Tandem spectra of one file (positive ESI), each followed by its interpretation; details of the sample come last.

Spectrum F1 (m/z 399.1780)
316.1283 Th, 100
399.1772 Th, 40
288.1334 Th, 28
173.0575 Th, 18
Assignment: Best ion formula, uncertain: C21H28NaO6+. RT = 13.7 min.
Peak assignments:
  173.0575: C9H10NaO2+
  288.1334: C15H21NaO4+•
  316.1283: C16H21NaO5+•
  399.1772: precursor

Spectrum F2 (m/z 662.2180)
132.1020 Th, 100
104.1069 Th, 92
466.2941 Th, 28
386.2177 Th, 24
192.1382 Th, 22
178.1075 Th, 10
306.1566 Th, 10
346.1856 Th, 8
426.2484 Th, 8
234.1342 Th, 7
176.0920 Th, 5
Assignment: By mass alone: 132.1020 C6H14NO2+, 104.1069 C5H14NO+. Commonly read as 104.1069 (choline), though other structures fit. RT = 13.7 min

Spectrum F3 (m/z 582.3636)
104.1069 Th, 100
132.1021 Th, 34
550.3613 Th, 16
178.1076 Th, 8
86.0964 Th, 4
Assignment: Best ion formula, uncertain: C31H52NO9+. RT = 13.9 min.
Peak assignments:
  86.0964: C5H12N+
  104.1069: C5H14NO+
  132.1021: C6H14NO2+
  178.1076: C7H16NO4+

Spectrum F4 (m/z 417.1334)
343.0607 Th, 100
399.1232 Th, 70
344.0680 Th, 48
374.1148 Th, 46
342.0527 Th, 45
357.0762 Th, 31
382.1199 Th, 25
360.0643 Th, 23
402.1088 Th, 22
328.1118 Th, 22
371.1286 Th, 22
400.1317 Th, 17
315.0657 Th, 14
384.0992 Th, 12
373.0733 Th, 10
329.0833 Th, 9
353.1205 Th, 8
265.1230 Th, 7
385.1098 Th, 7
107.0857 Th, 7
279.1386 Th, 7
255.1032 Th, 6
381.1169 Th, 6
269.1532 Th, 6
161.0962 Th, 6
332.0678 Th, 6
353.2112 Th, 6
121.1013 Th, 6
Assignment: Candidate ion formulas, none certain: C20H26NaO6S+, score 0.20. Precursor loses H2O to 399.1232, CH2O2 to 371.1286. By mass alone: 121.1013 C9H13+, 107.0857 C8H11+. RT = 13.9 min

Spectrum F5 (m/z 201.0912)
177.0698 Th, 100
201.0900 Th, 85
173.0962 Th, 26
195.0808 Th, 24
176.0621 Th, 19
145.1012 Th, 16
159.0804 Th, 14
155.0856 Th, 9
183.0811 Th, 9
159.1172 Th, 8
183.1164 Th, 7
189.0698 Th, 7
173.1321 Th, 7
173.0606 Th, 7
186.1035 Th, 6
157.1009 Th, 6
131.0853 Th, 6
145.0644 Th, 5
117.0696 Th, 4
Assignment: Best ion formula, uncertain: C13H13O2+. The call may need more than this one scan. RT = 14.1 min

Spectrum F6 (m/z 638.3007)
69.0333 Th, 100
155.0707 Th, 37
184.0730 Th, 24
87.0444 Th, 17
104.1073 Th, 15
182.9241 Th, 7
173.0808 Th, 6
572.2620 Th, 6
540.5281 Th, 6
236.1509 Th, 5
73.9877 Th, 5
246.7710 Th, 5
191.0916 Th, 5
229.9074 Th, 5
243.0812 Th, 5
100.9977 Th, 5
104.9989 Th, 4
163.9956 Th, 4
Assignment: [M+NH4]+ of C28H44O15, probably CC(O)CC(=O)OC(C)CC(=O)OC(C)CC(=O)OC(C)CC(=O)OC(C)CC(=O)OC(C)CC(=O)OC(C)CC(=O)O. Likely class: Carboxylic acids and derivatives. RT = 14.7 min.
Chance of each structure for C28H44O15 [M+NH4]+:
  CC(O)CC(=O)OC(C)CC(=O)OC(C)CC(=O)OC(C)CC(=O)OC(C)CC(=O)OC(C)CC(=O)OC(C)CC(=O)O: 74%
  none of these: 26%
Peak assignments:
  69.0333: C4H5O+
  87.0444: C4H7O2+
  155.0707: C8H11O3+
  173.0808: C8H13O4+
  184.0730: C9H12O4+•
  191.0916: C8H15O5+
  243.0812: C18H11O+

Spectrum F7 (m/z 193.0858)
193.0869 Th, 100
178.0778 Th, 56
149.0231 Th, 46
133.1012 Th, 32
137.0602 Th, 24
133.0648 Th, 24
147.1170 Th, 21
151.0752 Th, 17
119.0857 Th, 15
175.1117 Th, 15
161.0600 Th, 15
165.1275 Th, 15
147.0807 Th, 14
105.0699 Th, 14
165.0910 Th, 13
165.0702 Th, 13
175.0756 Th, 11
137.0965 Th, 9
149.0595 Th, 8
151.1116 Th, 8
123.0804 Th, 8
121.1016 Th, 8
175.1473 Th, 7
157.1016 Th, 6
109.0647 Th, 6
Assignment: Ion formula C11H13O3+; adduct and structure open. RT = 14.7 min.
Peak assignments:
  105.0699: C8H9+ (C3H4O3 lost)
  109.0647: C7H9O+ (C4H4O2 lost)
  119.0857: C9H11+ (C2H2O3 lost)
  121.1016: C9H13+ (C2O3 lost)
  123.0804: C8H11O+ (C3H2O2 lost)
  133.0648: C9H9O+ (C2H4O2 lost)
  137.0602: C8H9O2+ (C3H4O lost)
  137.0965: C9H13O+ (C2O2 lost)
  147.0807: C10H11O+ (CH2O2 lost)
  149.0231: C8H5O3+ (C3H8 lost)
  149.0595: C9H9O2+ (C2H4O lost)
  151.0752: C9H11O2+ (C2H2O lost)
  161.0600: C10H9O2+ (CH4O lost)
  165.0910: C10H13O2+ (CO lost)
  175.0756: C11H11O2+ (H2O lost)
  193.0869: precursor

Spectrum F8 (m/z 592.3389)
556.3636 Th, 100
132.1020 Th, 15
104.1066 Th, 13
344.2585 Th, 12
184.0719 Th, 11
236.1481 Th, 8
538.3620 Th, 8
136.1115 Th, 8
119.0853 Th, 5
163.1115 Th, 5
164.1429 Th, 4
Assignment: By mass alone: 132.1020 C6H14NO2+, 119.0853 C9H11+, 104.1066 C5H14NO+. RT = 14.9 min

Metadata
Source given for the study: environmental samples
Mass spectrometer: Q Exactive
Preparation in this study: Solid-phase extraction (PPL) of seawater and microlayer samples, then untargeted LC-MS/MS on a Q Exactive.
Extract: solid-phase extraction (PPL)
Setting: seaspray mesocosm
Material: total organic matter
Dataset: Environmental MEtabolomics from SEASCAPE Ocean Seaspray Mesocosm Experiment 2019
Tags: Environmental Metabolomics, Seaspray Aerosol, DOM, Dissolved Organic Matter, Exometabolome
